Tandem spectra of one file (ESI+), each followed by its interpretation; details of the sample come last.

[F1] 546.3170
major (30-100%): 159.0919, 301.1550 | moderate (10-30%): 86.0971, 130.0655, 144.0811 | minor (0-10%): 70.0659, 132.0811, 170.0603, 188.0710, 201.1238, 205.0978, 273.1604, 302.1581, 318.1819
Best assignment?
Low-mass fragments fit 159.0919 C10H11N2+, 144.0811 C10H10N+, 132.0811 C9H10N+, 130.0655 C9H8N+, 86.0971 C5H12N+. Formula candidates: C29H44N3O7+ (97% of fragment height). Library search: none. RT 589 s.

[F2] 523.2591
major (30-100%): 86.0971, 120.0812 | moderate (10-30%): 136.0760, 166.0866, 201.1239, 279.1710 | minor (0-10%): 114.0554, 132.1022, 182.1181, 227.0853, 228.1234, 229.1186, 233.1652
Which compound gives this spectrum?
Low-mass fragments fit 120.0812 C8H10N+, 86.0971 C5H12N+. Formula candidates: C33H35N2O4+ (92% of fragment height). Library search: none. RT 585 s.

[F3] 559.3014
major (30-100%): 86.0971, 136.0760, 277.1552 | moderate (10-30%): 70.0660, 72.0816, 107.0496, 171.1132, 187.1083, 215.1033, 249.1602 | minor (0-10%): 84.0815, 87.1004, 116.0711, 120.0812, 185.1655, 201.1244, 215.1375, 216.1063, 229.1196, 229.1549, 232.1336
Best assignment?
Low-mass fragments fit 120.0812 C8H10N+, 116.0711 C5H10NO2+, 86.0971 C5H12N+, 72.0816 C4H10N+, 70.0660 C4H8N+. Formula candidates: C30H43N2O8+ (95% of fragment height). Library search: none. RT 597 s.

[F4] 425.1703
major (30-100%): 72.0816 [C4H10N+], 187.0393 [C11H7O3+], 242.0451 [C13H8NO4+ loss of C10H17NO2], 309.0762 [C18H13O5+ loss of C5H12N2O], 408.1447 [C23H22NO6+ loss of NH3] | moderate (10-30%): 70.0659 [C4H8N+], 277.0500 [C17H9O4+ loss of C6H16N2O2], 380.1491 [C22H22NO5+ loss of CH3NO], 425.1715 [precursor] | minor (0-10%): 84.0814 [C5H10N+], 86.0971 [C5H12N+], 98.0606, 110.0718, 114.0666, 116.0710 [C5H10NO2+], 120.0811 [C8H10N+], 156.0771, 230.0449, 251.0707 [C16H11O3+ loss of C7H14N2O3], 283.0969 [C17H15O4+ loss of C6H10N2O2], 284.0922 [C16H14NO4+ loss of C7H11NO2], 295.0977, 338.1039, 378.2755
Identity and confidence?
Ion C23H25N2O6+, likely [M+H]+ of C23H24N2O6; structure open. Estimated probability 0.83. RT 593 s.

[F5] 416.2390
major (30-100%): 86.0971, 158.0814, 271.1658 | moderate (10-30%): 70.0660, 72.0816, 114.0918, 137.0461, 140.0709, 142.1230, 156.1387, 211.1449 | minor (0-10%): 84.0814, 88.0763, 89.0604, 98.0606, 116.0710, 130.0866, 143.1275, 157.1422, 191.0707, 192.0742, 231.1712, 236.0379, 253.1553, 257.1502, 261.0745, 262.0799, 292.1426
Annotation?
Low-mass fragments fit 116.0710 C5H10NO2+, 98.0606 C5H8NO+, 89.0604 C4H9O2+, 86.0971 C5H12N+, 84.0814 C5H10N+, 72.0816 C4H10N+, 70.0660 C4H8N+. Formula candidates: C19H34N3O7+ (89% of fragment height). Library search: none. RT 590 s.

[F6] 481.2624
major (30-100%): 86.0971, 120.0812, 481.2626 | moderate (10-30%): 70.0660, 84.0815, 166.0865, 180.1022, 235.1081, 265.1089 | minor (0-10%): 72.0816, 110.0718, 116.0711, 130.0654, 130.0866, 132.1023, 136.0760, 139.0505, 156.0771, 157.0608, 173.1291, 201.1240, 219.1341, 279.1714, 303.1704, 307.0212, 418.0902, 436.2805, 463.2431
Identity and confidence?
Low-mass fragments fit 156.0771 C6H10N3O2+, 139.0505 C6H7N2O2+, 130.0654 C9H8N+, 120.0812 C8H10N+, 116.0711 C5H10NO2+, 86.0971 C5H12N+, 84.0815 C5H10N+, 72.0816 C4H10N+, 70.0660 C4H8N+. No confident formula. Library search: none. RT 585 s.

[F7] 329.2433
major (30-100%): 170.1542 [C10H20NO+ loss of C7H13NO3] | moderate (10-30%): 72.0816 [C4H10N+], 86.0971 [C5H12N+], 116.0711 [C5H10NO2+] | minor (0-10%): 70.0660 [C4H8N+], 84.0815 [C5H10N+], 98.9848, 131.0495 [C9H7O+ loss of C8H26N2O3], 149.0602, 162.0679, 184.1702 [C11H22NO+ loss of C6H11NO3], 189.0551, 297.0763, 329.2441 [precursor]
What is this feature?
Tentative composition C17H33N2O4+. Likely class: Carboxylic acids and derivatives. Estimated probability 0.63. RT 598 s.

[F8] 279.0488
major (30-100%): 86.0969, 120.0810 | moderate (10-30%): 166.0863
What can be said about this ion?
Formula candidates: C13H16BrN2+ (71% of fragment height); C11H17Cl2N2S+ (71% of fragment height). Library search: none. RT 587 s.

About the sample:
Species: Mus musculus
MS platform: Q-Exactive
Study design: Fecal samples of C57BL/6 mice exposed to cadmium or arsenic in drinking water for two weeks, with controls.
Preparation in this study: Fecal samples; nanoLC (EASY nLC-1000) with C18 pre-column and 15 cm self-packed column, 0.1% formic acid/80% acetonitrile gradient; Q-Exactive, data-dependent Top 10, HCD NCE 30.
Run details: material: feces; method: nanoLC Q-Exactive positive DDA; strain: C57BL/6; time: 2 weeks exposure; medium: drinking water
Project: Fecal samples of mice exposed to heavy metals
